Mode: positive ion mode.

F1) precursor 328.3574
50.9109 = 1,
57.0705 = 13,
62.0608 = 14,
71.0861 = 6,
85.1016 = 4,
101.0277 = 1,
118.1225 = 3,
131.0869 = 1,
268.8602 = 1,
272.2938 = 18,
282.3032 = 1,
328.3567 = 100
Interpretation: Likely formula C21H45NO ([M+H]+, ion C21H46NO+). Likely class: Organonitrogen compounds. It comes off at 405 s.
Annotated peaks: 57.0705 = C4H9+; 62.0608 = C2H8NO+; 71.0861 = C5H11+; 85.1016 = C6H13+; 118.1225 = C6H16NO+; 328.3567 = precursor

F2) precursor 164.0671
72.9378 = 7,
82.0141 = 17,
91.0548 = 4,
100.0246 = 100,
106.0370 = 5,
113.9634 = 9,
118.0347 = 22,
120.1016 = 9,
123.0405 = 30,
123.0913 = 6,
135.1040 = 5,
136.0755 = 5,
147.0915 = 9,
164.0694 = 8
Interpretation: Probably not a sample metabolite as such: magnesium adduct ion, MgC6H10N3O+. It comes off at 459 s.

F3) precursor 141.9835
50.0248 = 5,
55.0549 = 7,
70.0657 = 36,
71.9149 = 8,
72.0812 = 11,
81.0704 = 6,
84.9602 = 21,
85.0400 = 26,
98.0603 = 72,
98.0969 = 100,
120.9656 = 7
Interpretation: No formula scored well. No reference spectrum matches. It comes off at 483 s.

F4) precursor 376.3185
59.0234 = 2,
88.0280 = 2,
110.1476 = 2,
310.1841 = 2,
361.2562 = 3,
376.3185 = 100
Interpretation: Composition C22H43NNaO2+; not identified further. This ion alone may not settle the call. It comes off at 491 s.

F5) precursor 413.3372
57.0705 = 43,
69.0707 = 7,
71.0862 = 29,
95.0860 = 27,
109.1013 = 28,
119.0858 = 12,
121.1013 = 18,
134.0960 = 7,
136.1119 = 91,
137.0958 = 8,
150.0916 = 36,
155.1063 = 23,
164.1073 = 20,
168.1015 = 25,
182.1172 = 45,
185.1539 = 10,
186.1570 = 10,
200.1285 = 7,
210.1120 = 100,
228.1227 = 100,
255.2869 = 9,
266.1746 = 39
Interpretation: Ion formula probably C23H45N2O4+. It comes off at 496 s.
Annotated peaks: 57.0705 = C4H9+; 69.0707 = C5H9+; 71.0862 = C5H11+; 95.0860 = C7H11+; 109.1013 = C8H13+; 119.0858 = C9H11+; 121.1013 = C9H13+; 134.0960 = C9H12N+; 136.1119 = C9H14N+; 137.0958 = C9H13O+; 150.0916 = C9H12NO+; 155.1063 = C9H15O2+; 164.1073 = C10H14NO+; 168.1015 = C9H14NO2+; 182.1172 = C10H16NO2+; 185.1539 = C11H21O2+; 200.1285 = C10H18NO3+; 210.1120 = C11H16NO3+; 228.1227 = C11H18NO4+

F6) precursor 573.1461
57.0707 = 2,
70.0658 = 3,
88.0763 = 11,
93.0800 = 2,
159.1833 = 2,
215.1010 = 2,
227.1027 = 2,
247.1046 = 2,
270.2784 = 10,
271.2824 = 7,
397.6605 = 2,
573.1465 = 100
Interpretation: Fragments with one fitting formula: 88.0763 C4H10NO+, 70.0658 C4H8N+, 57.0707 C4H9+. Possible markers: 70.0658 (proline immonium). No formula scored well. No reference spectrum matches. It comes off at 553 s.

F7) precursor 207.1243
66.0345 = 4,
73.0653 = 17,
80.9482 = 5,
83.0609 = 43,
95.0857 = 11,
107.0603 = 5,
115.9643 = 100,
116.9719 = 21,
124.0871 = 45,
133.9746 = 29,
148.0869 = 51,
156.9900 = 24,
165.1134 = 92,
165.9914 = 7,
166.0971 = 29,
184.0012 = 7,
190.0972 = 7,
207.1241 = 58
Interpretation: Composition C10H15N4O+; not identified further. It comes off at 555 s.
Annotated peaks: 66.0345 = C4H4N+; 73.0653 = C4H9O+; 83.0609 = C4H7N2+; 95.0857 = C7H11+; 107.0603 = C6H7N2+; 124.0871 = C6H10N3+; 148.0869 = C8H10N3+; 165.1134 = C8H13N4+; 166.0971 = C8H12N3O+; 190.0972 = C10H12N3O+; 207.1241 = precursor

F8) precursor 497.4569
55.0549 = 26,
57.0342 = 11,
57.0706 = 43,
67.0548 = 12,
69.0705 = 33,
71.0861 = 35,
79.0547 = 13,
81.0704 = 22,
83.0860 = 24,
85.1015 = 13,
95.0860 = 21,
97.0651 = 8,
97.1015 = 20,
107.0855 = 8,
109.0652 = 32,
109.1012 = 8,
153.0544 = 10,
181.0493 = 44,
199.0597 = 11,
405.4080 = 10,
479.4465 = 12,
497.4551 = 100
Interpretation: Composition C31H61O4+; not identified further. It comes off at 584 s.
Annotated peaks: 55.0549 = C4H7+; 57.0342 = C3H5O+; 57.0706 = C4H9+; 67.0548 = C5H7+; 69.0705 = C5H9+; 71.0861 = C5H11+; 79.0547 = C6H7+; 81.0704 = C6H9+; 83.0860 = C6H11+; 85.1015 = C6H13+; 95.0860 = C7H11+; 97.0651 = C6H9O+; 97.1015 = C7H13+; 107.0855 = C8H11+; 109.0652 = C7H9O+; 109.1012 = C8H13+; 405.4080 = C28H53O+; 479.4465 = C31H59O3+; 497.4551 = precursor

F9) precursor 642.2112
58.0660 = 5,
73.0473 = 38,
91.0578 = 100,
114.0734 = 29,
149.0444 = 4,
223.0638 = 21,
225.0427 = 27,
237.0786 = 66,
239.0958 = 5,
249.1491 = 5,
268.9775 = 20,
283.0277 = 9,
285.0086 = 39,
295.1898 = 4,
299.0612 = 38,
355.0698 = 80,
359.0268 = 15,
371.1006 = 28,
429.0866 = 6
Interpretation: Likely siloxane background ion. It comes off at 585 s.

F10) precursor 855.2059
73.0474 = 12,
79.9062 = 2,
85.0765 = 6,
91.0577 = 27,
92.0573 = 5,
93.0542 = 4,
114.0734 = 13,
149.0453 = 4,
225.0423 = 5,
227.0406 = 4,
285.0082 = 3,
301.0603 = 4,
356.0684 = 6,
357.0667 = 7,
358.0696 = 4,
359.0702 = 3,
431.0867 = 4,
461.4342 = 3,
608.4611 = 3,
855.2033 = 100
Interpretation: Fragments with one fitting formula: 93.0542 C3H9O3+, 85.0765 C4H9N2+. No formula scored well. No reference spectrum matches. It comes off at 615 s.

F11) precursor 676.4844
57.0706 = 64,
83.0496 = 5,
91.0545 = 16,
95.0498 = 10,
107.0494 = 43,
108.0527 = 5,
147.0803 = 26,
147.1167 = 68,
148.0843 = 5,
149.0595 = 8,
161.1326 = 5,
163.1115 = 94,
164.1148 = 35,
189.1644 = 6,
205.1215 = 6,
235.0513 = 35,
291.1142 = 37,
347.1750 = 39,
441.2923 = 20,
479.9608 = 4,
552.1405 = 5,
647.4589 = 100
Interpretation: Fragments with one fitting formula: 147.1167 C11H15+, 107.0494 C7H7O+, 95.0498 C6H7O+, 91.0545 C7H7+, 57.0706 C4H9+. Possible markers: 91.0545 (benzyl or tropylium). No formula scored well. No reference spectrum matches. It comes off at 630 s.

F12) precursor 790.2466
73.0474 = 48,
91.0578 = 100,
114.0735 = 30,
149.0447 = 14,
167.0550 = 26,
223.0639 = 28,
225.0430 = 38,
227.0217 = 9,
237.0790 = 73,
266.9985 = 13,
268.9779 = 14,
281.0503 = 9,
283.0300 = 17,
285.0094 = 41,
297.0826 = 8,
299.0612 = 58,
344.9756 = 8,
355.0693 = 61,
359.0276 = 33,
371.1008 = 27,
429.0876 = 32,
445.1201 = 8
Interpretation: Likely siloxane background ion. It comes off at 634 s.

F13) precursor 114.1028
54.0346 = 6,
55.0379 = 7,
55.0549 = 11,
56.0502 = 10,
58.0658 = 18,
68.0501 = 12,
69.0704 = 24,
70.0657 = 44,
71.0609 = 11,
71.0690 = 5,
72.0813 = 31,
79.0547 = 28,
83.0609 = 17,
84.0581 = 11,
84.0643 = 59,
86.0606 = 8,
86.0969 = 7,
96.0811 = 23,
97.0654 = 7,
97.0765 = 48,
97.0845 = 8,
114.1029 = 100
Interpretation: Composition C5H12N3+; not identified further. It comes off at 635 s.
Annotated peaks: 54.0346 = C3H4N+; 55.0549 = C4H7+; 56.0502 = C3H6N+; 58.0658 = C3H8N+; 68.0501 = C4H6N+; 70.0657 = C4H8N+; 71.0609 = C3H7N2+; 72.0813 = C4H10N+; 83.0609 = C4H7N2+; 97.0765 = C5H9N2+; 114.1029 = precursor

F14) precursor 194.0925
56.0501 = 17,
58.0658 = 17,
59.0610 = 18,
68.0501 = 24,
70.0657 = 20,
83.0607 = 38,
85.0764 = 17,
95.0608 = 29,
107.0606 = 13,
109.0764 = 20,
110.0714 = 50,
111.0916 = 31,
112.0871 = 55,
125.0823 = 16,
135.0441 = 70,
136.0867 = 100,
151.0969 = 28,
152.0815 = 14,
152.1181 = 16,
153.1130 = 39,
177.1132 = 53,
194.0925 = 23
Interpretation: Ion formula probably C9H12N3O2+. It comes off at 654 s.
Annotated peaks: 56.0501 = C3H6N+; 58.0658 = C3H8N+; 59.0610 = C2H7N2+; 68.0501 = C4H6N+; 70.0657 = C4H8N+; 83.0607 = C4H7N2+; 85.0764 = C4H9N2+; 95.0608 = C5H7N2+; 107.0606 = C6H7N2+; 109.0764 = C6H9N2+; 110.0714 = C5H8N3+; 111.0916 = C6H11N2+; 112.0871 = C5H10N3+; 135.0441 = C8H7O2+; 136.0867 = C7H10N3+; 152.0815 = C7H10N3O+; 194.0925 = precursor

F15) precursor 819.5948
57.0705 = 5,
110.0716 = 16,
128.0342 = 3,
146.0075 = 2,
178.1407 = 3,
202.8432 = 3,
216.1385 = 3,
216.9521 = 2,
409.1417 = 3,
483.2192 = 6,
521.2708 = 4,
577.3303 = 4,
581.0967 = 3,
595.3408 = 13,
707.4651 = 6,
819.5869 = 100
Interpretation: Fragments with one fitting formula: 128.0342 C5H6NO3+, 57.0705 C4H9+. No formula scored well. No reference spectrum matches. It comes off at 678 s.

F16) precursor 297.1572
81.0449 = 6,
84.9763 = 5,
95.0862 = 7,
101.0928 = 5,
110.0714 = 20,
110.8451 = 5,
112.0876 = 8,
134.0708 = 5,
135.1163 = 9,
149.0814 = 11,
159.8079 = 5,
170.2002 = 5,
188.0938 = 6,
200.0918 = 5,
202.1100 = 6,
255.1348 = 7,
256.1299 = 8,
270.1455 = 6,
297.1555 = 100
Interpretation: Possibly a dimer of the ion at 149.0814. Fragments with one fitting formula: 135.1163 C10H15+, 134.0708 C7H8N3+, 110.0714 C5H8N3+, 95.0862 C7H11+, 81.0449 C4H5N2+. Possible markers: 110.0714 (histidine immonium). No formula scored well. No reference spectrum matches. It comes off at 683 s.

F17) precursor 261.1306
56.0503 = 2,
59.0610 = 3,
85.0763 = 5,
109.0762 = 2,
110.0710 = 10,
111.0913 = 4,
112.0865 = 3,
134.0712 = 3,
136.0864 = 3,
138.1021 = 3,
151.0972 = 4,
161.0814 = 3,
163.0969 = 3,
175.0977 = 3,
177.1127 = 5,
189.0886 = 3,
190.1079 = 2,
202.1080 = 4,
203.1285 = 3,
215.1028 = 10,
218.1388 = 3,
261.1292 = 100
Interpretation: Fragments with one fitting formula: 138.1021 C7H12N3+, 136.0864 C7H10N3+, 134.0712 C7H8N3+, 112.0865 C5H10N3+, 111.0913 C6H11N2+, 110.0710 C5H8N3+, 109.0762 C6H9N2+, 85.0763 C4H9N2+, 59.0610 C2H7N2+, 56.0503 C3H6N+. Possible markers: 110.0710 (histidine immonium). No formula scored well. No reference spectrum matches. It comes off at 715 s.

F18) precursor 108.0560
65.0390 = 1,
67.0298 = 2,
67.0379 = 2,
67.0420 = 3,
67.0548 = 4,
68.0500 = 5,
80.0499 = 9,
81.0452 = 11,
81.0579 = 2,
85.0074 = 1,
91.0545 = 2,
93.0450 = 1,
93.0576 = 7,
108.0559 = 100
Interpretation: Likely formula C5H5N3 ([M+H]+, ion C5H6N3+). It comes off at 723 s.

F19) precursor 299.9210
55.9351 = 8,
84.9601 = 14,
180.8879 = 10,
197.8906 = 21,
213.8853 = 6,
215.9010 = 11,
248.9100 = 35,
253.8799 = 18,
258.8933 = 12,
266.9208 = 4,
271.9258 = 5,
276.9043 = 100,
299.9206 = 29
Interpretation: Likely inorganic or metal-containing ion. It comes off at 739 s.

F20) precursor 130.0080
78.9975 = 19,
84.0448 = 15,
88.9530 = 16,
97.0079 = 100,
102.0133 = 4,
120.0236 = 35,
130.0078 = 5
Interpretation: Probably not a sample metabolite as such: aluminium adduct ion, AlC3H5NO3+. It comes off at 746 s.

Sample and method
MS platform: Q Exactive Plus
Study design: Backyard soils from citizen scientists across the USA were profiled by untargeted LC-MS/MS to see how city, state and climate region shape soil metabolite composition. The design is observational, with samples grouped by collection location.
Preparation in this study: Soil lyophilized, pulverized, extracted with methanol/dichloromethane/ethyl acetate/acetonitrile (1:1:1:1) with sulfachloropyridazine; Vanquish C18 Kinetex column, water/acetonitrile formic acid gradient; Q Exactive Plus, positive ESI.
Run details: material: backyard soil; state: AL; method: C18 reverse phase, positive mode, Q Exactive Plus; setting: city: Ardmore; extract: methanol/dichloromethane/ethyl acetate/acetonitrile 1:1:1:1
Project: Universtiy of Oklahoma USA soils 2019
Repository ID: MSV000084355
